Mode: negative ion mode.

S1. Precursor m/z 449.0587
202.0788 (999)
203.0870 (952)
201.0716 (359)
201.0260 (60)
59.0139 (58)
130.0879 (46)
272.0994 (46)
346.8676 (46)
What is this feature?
Probably not a sample metabolite as such: copper adduct ion, CuC13H24NO12-. Estimated probability 0.55. The spectrum may be mixed. tR 151 s. Energy setting: 40.

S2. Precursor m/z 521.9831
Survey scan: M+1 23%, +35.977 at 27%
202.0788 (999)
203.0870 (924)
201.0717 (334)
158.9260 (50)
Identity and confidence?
The ion is C10H15N5O14P3-. tR 153 s. Energy setting: 40.

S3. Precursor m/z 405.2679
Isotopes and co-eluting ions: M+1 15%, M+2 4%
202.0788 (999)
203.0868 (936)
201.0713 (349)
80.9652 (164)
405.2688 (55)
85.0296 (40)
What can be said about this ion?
Candidate ion formulas, none certain: C21H41O5S- (85% of fragment height). Top candidate: [M-H]- of C21H42O5S. Assuming C21H41O5S-: assigned ions: 85.0296 C4H5O2-, 80.9652 HO3S-. tR 154 s. Energy setting: 40.

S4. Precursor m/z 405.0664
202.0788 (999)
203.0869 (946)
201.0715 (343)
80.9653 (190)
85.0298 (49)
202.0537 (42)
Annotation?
Candidate ion formulas, none certain: C20H13N4O4S- (88% of fragment height). The spectrum may be mixed. tR 155 s. Energy setting: 40.

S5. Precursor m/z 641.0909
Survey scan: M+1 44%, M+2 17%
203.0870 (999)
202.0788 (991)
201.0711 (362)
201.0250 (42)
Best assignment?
Candidate ion formulas, none certain: C26H26O17P- (86% of fragment height). Top candidate: [M-H]- of C26H27O17P. tR 156 s. Energy setting: 40.

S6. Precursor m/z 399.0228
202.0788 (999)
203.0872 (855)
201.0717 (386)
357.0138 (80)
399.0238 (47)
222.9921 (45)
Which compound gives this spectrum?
Probably not a sample metabolite as such: copper adduct ion, CuC12H18NO10-. Estimated probability 0.67. tR 156 s. Energy setting: 40.

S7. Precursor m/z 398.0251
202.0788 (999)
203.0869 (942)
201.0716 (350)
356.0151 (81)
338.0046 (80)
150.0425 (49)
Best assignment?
Unknown. tR 156 s. Energy setting: 40.

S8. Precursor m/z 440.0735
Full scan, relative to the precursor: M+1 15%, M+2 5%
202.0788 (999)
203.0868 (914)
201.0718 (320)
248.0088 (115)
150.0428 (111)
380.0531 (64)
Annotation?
Probably not a sample metabolite as such: copper adduct ion, CuC16H25O10-. Estimated probability 0.67. tR 157 s. Energy setting: 40.

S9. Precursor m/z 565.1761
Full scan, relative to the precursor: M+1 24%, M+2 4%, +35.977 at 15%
202.0788 (999)
203.0868 (972)
201.0713 (343)
150.0420 (156) C5H4N5O-
282.0849 (97)
Identity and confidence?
[2M-H]- of C10H13N5O5; a weak lead is Guanosine, Nc1nc2c(ncn2C2OC(CO)C(O)C2O)c(=O)[nH]1 or something close to it. This ion alone may not settle the call. Estimated probability 0.60. tR 157 s. Energy setting: 40.

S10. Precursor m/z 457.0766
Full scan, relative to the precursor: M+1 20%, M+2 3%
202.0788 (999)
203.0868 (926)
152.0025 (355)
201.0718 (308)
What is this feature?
Probably not a sample metabolite as such: copper adduct ion, CuC16H26O11-. Estimated probability 0.50. tR 158 s. Energy setting: 40.

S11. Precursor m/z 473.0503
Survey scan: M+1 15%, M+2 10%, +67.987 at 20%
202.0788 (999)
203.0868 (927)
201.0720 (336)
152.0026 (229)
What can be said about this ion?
Probably not a sample metabolite as such: copper adduct ion, CuC17H20N3O9-. Estimated probability 0.50. tR 158 s. Energy setting: 40.

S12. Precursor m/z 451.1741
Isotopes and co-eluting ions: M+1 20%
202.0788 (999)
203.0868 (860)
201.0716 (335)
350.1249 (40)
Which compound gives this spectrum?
Unknown. tR 160 s. Energy setting: 40.

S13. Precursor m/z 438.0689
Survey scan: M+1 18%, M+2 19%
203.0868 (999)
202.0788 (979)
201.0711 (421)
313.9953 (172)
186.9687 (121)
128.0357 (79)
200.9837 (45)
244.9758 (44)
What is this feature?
Small ions: 128.0357 C5H6NO3-. Candidate ion formulas, none certain: C19H20NO7S2- (85% of fragment height). tR 160 s. Energy setting: 40.

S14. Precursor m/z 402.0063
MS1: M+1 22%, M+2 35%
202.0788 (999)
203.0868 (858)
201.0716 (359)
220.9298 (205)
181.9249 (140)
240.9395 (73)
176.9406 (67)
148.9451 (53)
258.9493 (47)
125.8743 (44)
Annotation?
Candidate ion formulas, none certain: C15H15ClNO6P2- (58% of fragment height). tR 161 s. Energy setting: 40.

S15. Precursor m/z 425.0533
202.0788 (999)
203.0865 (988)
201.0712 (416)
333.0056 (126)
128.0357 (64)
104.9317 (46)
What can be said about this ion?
Small ions: 128.0357 C5H6NO3-. Candidate ion formulas, none certain: C12H18N4O9PS- (91% of fragment height). tR 162 s. Energy setting: 40.

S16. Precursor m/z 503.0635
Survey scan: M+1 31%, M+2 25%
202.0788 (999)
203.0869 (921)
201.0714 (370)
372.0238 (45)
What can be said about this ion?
Probably not a sample metabolite as such: copper adduct ion, CuC15H26N3O10S-. Estimated probability 0.70. tR 162 s. Energy setting: 40.

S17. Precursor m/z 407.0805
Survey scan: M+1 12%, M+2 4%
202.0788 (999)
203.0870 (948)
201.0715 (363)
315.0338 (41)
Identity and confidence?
Candidate ion formulas, none certain: C11H25N2O8P2S- (100% of fragment height). tR 162 s. Energy setting: 40.

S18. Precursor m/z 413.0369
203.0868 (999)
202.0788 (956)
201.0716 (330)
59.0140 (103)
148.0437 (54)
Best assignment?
Small ions: 59.0140 C2H3O2-. Candidate ion formulas, none certain: C20H14ClN2O4S- (88% of fragment height). tR 162 s. Energy setting: 40.

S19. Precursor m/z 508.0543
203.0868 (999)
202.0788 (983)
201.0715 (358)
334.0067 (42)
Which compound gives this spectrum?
No confident match or formula. tR 163 s. Energy setting: 40.

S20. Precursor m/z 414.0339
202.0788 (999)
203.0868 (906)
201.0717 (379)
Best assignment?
Probably not a sample metabolite as such: copper adduct ion, CuC12H19N2O10-. Estimated probability 0.59. The spectrum may be mixed. tR 166 s. Energy setting: 40.

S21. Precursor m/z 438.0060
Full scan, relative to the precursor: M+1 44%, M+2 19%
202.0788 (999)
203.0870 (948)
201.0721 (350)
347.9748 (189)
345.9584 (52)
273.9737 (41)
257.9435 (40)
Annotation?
Probably not a sample metabolite as such: copper adduct ion, CuC18H17NO6S-. Estimated probability 0.58. tR 166 s. Energy setting: 40.

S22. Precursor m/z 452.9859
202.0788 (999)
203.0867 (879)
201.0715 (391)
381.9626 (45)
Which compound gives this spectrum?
Probably not a sample metabolite as such: copper adduct ion, CuC10H17N3O11Cl-. Estimated probability 0.62. tR 167 s. Energy setting: 40.

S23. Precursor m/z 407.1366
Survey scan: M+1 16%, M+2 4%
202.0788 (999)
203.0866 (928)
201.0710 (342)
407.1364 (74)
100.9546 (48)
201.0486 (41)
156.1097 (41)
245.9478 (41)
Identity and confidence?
Candidate ion formulas, none certain: C17H27O9S- (73% of fragment height). tR 170 s. Energy setting: 40.

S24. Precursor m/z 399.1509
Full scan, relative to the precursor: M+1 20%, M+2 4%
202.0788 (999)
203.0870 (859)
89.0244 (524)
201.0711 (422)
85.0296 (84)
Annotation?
Small ions: 89.0244 C3H5O3-, 85.0296 C4H5O2-. Commonly read as 89.0244 (lactate), though other structures fit. Candidate ion formulas, none certain: C16H23N4O8- (100% of fragment height). tR 170 s. Energy setting: 40.

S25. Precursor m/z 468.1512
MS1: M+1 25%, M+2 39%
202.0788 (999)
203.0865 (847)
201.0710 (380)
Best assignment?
Candidate ion formulas, none certain: C21H26NO11- (83% of fragment height); C24H27N3O3PS- (89% of fragment height); C22H30NO6S2- (89% of fragment height). Top candidate: [M-H]- of C21H27NO11. tR 170 s. Energy setting: 40.

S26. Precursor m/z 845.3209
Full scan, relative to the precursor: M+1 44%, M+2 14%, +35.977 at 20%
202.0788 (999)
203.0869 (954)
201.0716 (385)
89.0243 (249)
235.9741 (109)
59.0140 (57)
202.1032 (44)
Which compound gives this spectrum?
Small ions: 89.0243 C3H5O3-, 59.0140 C2H3O2-. Commonly read as 89.0243 (lactate), though other structures fit. tR 171 s. Energy setting: 40.

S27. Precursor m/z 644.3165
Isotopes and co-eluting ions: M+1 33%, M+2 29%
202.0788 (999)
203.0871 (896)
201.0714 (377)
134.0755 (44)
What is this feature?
Candidate ion formulas, none certain: C37H46N3O5S- (86% of fragment height). tR 172 s. Energy setting: 40.

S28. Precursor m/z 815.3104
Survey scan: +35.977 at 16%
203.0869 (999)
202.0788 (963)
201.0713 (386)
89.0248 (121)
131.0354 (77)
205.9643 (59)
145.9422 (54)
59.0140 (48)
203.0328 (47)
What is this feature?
Small ions: 131.0354 C5H7O4-, 89.0248 C3H5O3-. tR 172 s. Energy setting: 40.

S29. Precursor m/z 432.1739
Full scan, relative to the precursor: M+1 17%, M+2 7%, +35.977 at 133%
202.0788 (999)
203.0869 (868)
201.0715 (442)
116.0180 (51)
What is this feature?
Not annotated. tR 173 s. Energy setting: 40.

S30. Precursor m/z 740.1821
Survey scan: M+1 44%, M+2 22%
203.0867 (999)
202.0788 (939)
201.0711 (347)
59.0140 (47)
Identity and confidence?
Candidate ion formulas, none certain: C35H34NO17- (86% of fragment height). Top candidate: [M-H]- of C35H35NO17. tR 173 s. Energy setting: 40.

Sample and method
Instrument: Thermo Orbitrap Exploris 120
Run type: pooled QC
Run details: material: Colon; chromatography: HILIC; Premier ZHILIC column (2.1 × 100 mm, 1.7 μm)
Title: In Vivo Metabolic Flux Analysis of Glycolysis and the Pentose Phosphate Pathway Using U-¹³C-Glucose Stable Isotope Tracing
Repository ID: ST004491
